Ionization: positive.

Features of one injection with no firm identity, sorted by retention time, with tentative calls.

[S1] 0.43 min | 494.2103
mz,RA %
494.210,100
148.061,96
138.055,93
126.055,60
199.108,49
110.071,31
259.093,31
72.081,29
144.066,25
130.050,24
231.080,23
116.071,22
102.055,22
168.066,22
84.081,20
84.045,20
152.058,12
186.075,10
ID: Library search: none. Formula: undetermined. By mass alone: 168.066 C8H10NO3+, 144.066 C6H10NO3+, 138.055 C7H8NO2+, 130.050 C5H8NO3+, 126.055 C6H8NO2+, 116.071 C5H10NO2+, 110.071 C5H8N3+, 102.055 C4H8NO2+, 84.081 C5H10N+, 84.045 C4H6NO+, 72.081 C4H10N+. Often a marker: 110.071 (histidine immonium), 84.081 (lysine or pipecolate immonium), 84.045 (glutamate or glutamine fragment); isomers are possible.

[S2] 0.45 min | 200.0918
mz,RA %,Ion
128.951,100,
146.962,81,
86.097,73,C5H12N+ loss of C4H2O4
182.081,61,C9H12NO3+ loss of H2O
84.081,49,C5H10N+ loss of C4H4O4
72.081,48,C4H10N+ loss of C5H4O4
70.065,45,C4H8N+ loss of C5H6O4
158.962,39,
135.945,32,
74.097,26,
153.956,26,
155.974,25,
154.086,25,C8H12NO2+ loss of CH2O2
200.091,24,C9H14NO4+ precursor
55.935,24,
172.097,21,C8H14NO3+ loss of CO
130.087,21,C6H12NO2+ loss of C3H2O2
88.969,20,
ID: Ion formula C9H14NO4+; adduct and structure open.

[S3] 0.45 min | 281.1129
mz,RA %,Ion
120.081,100,C8H10N+ loss of C5H7NO5
150.078,32,
84.081,12,C5H10N+ loss of C8H7NO5
86.097,10,C5H12N+ loss of C8H5NO5
72.081,10,C4H10N+
281.116,8,C13H17N2O5+ precursor
70.066,7,C4H8N+
129.103,6,C6H13N2O+ loss of C7H4O4
136.062,5,
130.086,5,C6H12NO2+ loss of C7H5NO3
121.084,5,
147.113,4,
84.045,3,
ID: [M+H]+ of C13H16N2O5; probably H-phe-asp-oh, NC(Cc1ccccc1)C(=O)NC(CC(=O)O)C(=O)O or a near isomer. Likely class: Carboxylic acids and derivatives.
Possible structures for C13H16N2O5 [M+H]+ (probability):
- H-phe-asp-oh, NC(Cc1ccccc1)C(=O)NC(CC(=O)O)C(=O)O: 0.72
- none of these: 0.28

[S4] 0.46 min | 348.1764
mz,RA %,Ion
86.097,100,C5H12N+
173.129,60,C8H17N2O2+ loss of C6H9NO5
201.124,33,C9H17N2O3+ loss of C5H9NO4
72.081,17,C4H10N+
187.144,17,C9H19N2O2+ loss of C5H7NO5
148.061,16,C5H10NO4+
229.118,13,C10H17N2O4+ loss of C4H9NO3
118.086,13,C5H12NO2+
74.060,13,C3H8NO+
200.139,13,C9H18N3O2+ loss of C5H8O5
183.113,13,C9H15N2O2+ loss of C5H11NO5
130.050,11,C5H8NO3+
84.045,11,C4H6NO+
84.081,10,C5H10N+
215.140,10,C10H19N2O3+ loss of C4H7NO4
87.055,10,C3H7N2O+
217.083,10,
235.093,9,C8H15N2O6+ loss of C6H11NO
ID: Likely formula C14H25N3O7 ([M+H]+, ion C14H26N3O7+). Likely class: Polypeptides.
Possible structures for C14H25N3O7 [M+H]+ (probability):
- Leu-Ser-Glu, CC(C)CC(N)C(=O)NC(CO)C(=O)NC(CCC(=O)O)C(=O)O: 0.17
- none of these: 0.83

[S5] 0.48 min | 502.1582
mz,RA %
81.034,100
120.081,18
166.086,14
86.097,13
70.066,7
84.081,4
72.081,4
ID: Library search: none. Ranked ion formulas (unconfirmed): C20H29N3O10P+ (score 0.24, explains 94%); C25H25N3NaO7+ (score 0.13, explains 97%). By mass alone: 120.081 C8H10N+, 86.097 C5H12N+, 81.034 C5H5O+, 70.066 C4H8N+. Often a marker: 120.081 (phenylalanine immonium); isomers are possible.

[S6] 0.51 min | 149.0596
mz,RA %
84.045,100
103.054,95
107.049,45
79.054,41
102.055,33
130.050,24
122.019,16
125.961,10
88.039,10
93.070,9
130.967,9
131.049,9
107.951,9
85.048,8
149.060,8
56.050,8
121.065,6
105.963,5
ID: Likely formula C9H8O2 ([M+H]+, ion C9H9O2+).

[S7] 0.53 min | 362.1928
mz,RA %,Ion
86.097,100,C5H12N+
215.139,43,C10H19N2O3+ loss of C5H9NO4
70.065,26,C4H8N+
231.098,22,C9H15N2O5+ loss of C6H13NO2
120.066,22,C4H10NO3+
243.134,18,C11H19N2O4+ loss of C4H9NO3
152.057,17,
102.055,16,C4H8NO2+
84.044,12,C4H6NO+
278.114,11,C13H16N3O4+ loss of C2H12O3
84.081,10,C5H10N+
86.035,9,
72.081,9,C4H10N+
197.129,9,C10H17N2O2+ loss of C5H11NO5
187.145,8,C9H19N2O2+ loss of C6H9NO5
74.060,8,C3H8NO+
201.124,8,C9H17N2O3+ loss of C6H11NO4
213.087,7,C9H13N2O4+ loss of C6H15NO3
ID: Tentatively Ile-Glu-Thr, CCC(C)C(N)C(=O)NC(CCC(=O)O)C(=O)NC(C(=O)O)C(C)O or a related isomer (C15H27N3O7, [M+H]+). Likely class: Polypeptides.
Possible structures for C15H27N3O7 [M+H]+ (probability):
- Ile-Glu-Thr, CCC(C)C(N)C(=O)NC(CCC(=O)O)C(=O)NC(C(=O)O)C(C)O: 0.42
- Leu-Glu-Thr, CC(C)CC(N)C(=O)NC(CCC(=O)O)C(=O)NC(C(=O)O)C(C)O: 0.07
- none of these: 0.51

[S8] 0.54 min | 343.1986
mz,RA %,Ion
112.051,100,C4H6N3O+
190.061,43,
70.065,38,C4H8N+
230.114,24,C9H16N3O4+ loss of C6H11NO
86.097,11,C5H12N+
147.055,10,C8H7N2O+ loss of C7H20N2O4
72.081,7,C4H10N+
187.108,7,C8H15N2O3+ loss of C7H12N2O2
343.196,7,C15H27N4O5+ precursor
84.081,5,C5H10N+
183.149,5,C10H19N2O+ loss of C5H8N2O4
110.071,5,C5H8N3+
116.071,4,C5H10NO2+
213.087,4,
181.097,3,
209.093,3,
ID: Likely formula C15H26N4O5 ([M+H]+, ion C15H27N4O5+). This scan alone may not settle the call.
Possible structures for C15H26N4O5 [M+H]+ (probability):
- Leu-Asn-Pro, CC(C)CC(N)C(=O)NC(CC(N)=O)C(=O)N1CCCC1C(=O)O: 0.04
- Gln-Val-Pro, CC(C)C(NC(=O)C(N)CCC(N)=O)C(=O)N1CCCC1C(=O)O: 0.03
- Asn-Ile-Pro, CCC(C)C(NC(=O)C(N)CC(N)=O)C(=O)N1CCCC1C(=O)O: 0.03
- none of these: 0.90

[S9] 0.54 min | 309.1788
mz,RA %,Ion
86.097,100,C5H12N+
72.081,75,C4H10N+
84.081,51,C5H10N+
70.065,42,C4H8N+
120.081,35,C8H10N+ loss of C8H15NO4
129.102,34,C6H13N2O+ loss of C10H12O3
147.113,31,C6H15N2O2+ loss of C10H10O2
84.045,30,C4H6NO+
130.086,27,C6H12NO2+ loss of C10H13NO2
177.103,21,C10H13N2O+ loss of C6H12O3
110.071,16,
213.124,14,C10H17N2O3+ loss of C6H8O
102.055,14,C4H8NO2+
60.045,8,C2H6NO+
116.071,7,C5H10NO2+ loss of C11H15NO2
89.108,7,C4H13N2+
197.128,6,C10H17N2O2+ loss of C6H8O2
126.055,6,C6H8NO2+ loss of C10H17NO2
ID: Likely formula C16H24N2O4 ([M+H]+, ion C16H25N2O4+).

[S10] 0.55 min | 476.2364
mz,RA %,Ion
86.097,100,C5H12N+
84.045,36,C4H6NO+
72.081,33,C4H10N+
70.065,27,C4H8N+
129.103,24,C6H13N2O+
74.060,21,C3H8NO+
102.055,12,C4H8NO2+
147.113,10,C6H15N2O2+
231.099,10,C12H13N3O2+•
84.081,9,C5H10N+
187.071,9,C7H11N2O4+
201.125,8,
217.083,8,C8H13N2O5+
148.061,7,
249.751,7,
101.071,7,C4H9N2O+
244.095,7,
60.045,7,C2H6NO+
ID: Tentative composition C19H34N5O9+.

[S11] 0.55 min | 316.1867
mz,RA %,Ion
203.103,100,C8H15N2O4+ loss of C6H11NO
70.065,100,C4H8N+
86.097,54,C5H12N+
215.139,21,C10H19N2O3+ loss of C4H7NO2
75.056,19,C2H7N2O+
145.086,19,C7H13O3+ loss of C7H13N3O2
316.186,16,C14H26N3O5+ precursor
114.066,16,C4H8N3O+
211.144,14,C11H19N2O2+ loss of C3H7NO3
183.149,13,C10H19N2O+ loss of C4H7NO4
186.088,13,C7H12N3O3+ loss of C7H14O2
84.081,13,C5H10N+
169.061,11,C7H9N2O3+ loss of C7H17NO2
72.081,11,C4H10N+
200.140,10,C9H18N3O2+ loss of C5H8O3
84.045,9,C4H6NO+
129.066,9,C5H9N2O2+ loss of C9H17NO3
199.108,8,C9H15N2O3+ loss of C5H11NO2
ID: Tentatively Ile-Pro-Ser, CCC(C)C(N)C(=O)N1CCCC1C(=O)NC(CO)C(=O)O or a related isomer (C14H25N3O5, [M+H]+). Likely class: Polypeptides.

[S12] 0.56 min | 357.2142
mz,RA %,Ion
70.065,100,C4H8N+
244.129,95,C10H18N3O4+ loss of C6H11NO
147.076,56,C5H11N2O3+
86.097,27,C5H12N+
183.150,27,C10H19N2O+ loss of C6H10N2O4
357.213,21,C16H29N4O5+ precursor
130.050,20,C5H8NO3+
84.081,20,C5H10N+
211.143,15,
72.081,11,C4H10N+
110.071,11,C5H8N3+
130.086,10,C6H12NO2+
129.102,9,C6H13N2O+
227.103,8,C10H15N2O4+ loss of C6H14N2O
149.055,7,C4H9N2O4+
84.045,5,C4H6NO+
245.132,4,
215.139,4,
ID: Tentatively Ile-Pro-Gln, CCC(C)C(N)C(=O)N1CCCC1C(=O)NC(CCC(N)=O)C(=O)O or a related isomer (C16H28N4O5, [M+H]+).
Possible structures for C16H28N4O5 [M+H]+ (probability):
- Leu-Pro-Gln, CC(C)CC(N)C(=O)N1CCCC1C(=O)NC(CCC(N)=O)C(=O)O: 0.24
- Ile-Pro-Gln, CCC(C)C(N)C(=O)N1CCCC1C(=O)NC(CCC(N)=O)C(=O)O: 0.15
- none of these: 0.61

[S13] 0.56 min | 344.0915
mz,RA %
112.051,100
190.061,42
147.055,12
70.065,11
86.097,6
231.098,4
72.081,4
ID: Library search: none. Ranked ion formulas (unconfirmed): C13H18N3O6S+ (score 0.42, explains 95%). By mass alone: 112.051 C4H6N3O+, 86.097 C5H12N+, 70.065 C4H8N+.

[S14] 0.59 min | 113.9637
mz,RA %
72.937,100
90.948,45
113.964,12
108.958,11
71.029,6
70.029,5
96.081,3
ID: Likely iron adduct ion: FeC2H4NO+.

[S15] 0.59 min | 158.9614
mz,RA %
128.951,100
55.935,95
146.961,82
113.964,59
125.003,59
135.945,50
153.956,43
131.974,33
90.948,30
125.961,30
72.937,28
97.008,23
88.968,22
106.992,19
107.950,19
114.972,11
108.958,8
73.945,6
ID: Reads as inorganic or metal-containing ion.

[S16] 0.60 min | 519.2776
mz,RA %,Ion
230.114,100,C9H16N3O4+
119.082,67,C4H11N2O2+
74.060,59,C3H8NO+
301.152,27,
195.077,25,C9H11N2O3+
173.092,25,C7H13N2O3+
86.097,17,C5H12N+
159.113,8,C7H15N2O2+
84.044,8,C4H6NO+
84.081,6,C5H10N+
72.081,6,C4H10N+
272.161,5,C12H22N3O4+
487.073,4,
384.191,4,
101.071,4,C4H9N2O+
201.123,4,C9H17N2O3+
129.102,4,C6H13N2O+
145.097,4,C6H13N2O2+
ID: Tentative composition C21H39N6O9+. Another ion of the same compound would help confirm this.

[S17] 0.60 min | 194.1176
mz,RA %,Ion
194.118,100,C11H16NO2+ precursor
135.044,53,C8H7O2+ loss of C3H9N
58.066,18,C3H8N+ loss of C8H8O2
188.925,5,
89.060,4,
107.049,3,C7H7O+ loss of C4H9NO
170.973,2,
109.959,2,
113.964,2,
70.065,2,
136.048,2,
ID: [M]+ of C11H16NO2; best candidate, uncertain: (4-carboxyphenyl)methyl-trimethylazanium, C[N+](C)(C)Cc1ccc(C(=O)O)cc1.
Possible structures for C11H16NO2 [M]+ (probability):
- (4-carboxyphenyl)methyl-trimethylazanium, C[N+](C)(C)Cc1ccc(C(=O)O)cc1: 0.55
- (3-carboxyphenyl)methyl-trimethylazanium, C[N+](C)(C)Cc1cccc(C(=O)O)c1: 0.06
- none of these: 0.39

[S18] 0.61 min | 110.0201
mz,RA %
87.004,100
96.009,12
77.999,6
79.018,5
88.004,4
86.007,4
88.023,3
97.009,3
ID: Likely magnesium adduct ion: MgC2H4N3O+. This scan alone may not settle the call.

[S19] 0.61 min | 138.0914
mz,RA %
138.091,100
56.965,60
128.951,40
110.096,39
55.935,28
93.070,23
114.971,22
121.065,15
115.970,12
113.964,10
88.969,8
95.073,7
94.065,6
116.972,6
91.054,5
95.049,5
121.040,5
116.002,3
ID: Tentative composition C8H12NO+.

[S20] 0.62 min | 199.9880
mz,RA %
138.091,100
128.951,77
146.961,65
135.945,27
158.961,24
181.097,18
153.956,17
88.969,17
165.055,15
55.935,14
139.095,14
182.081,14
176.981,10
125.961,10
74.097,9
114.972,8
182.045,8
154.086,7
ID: Reads as inorganic or metal-containing ion.

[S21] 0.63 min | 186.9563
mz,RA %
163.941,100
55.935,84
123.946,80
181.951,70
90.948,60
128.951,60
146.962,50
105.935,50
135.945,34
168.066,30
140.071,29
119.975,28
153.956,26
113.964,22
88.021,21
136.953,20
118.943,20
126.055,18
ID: Reads as inorganic or metal-containing ion.

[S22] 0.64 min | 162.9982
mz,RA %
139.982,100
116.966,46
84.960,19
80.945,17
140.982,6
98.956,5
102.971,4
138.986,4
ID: Reads as inorganic or metal-containing ion.

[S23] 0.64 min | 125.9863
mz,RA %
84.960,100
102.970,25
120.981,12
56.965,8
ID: Likely calcium adduct ion: CaC3H4NO2+.

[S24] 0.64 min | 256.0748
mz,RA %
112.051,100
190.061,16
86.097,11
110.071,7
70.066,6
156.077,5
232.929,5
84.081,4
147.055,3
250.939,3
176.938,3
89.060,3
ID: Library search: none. Ranked ion formulas (unconfirmed): C10H14N3O3S+ (score 0.75, explains 71%). Under C10H14N3O3S+: main product ions: 190.061 C9H8N3O2+, 156.077 C6H10N3O2+, 112.051 C4H6N3O+, 110.071 C5H8N3+, 84.081 C5H10N+, 70.066 C4H8N+.

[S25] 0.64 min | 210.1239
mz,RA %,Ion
120.081,100,C8H10N+ loss of C2H6N2O2
175.119,25,
186.967,20,
70.065,20,C4H8N+ loss of C6H8N2O2
187.916,16,
148.977,15,
156.115,11,
205.928,11,
204.979,9,
164.986,8,
130.967,8,
192.102,4,
124.076,4,C7H10NO+ loss of C3H6N2O
148.019,4,
126.022,3,
56.965,3,
84.960,3,
ID: Tentative composition C10H16N3O2+. Another ion of the same compound would help confirm this.
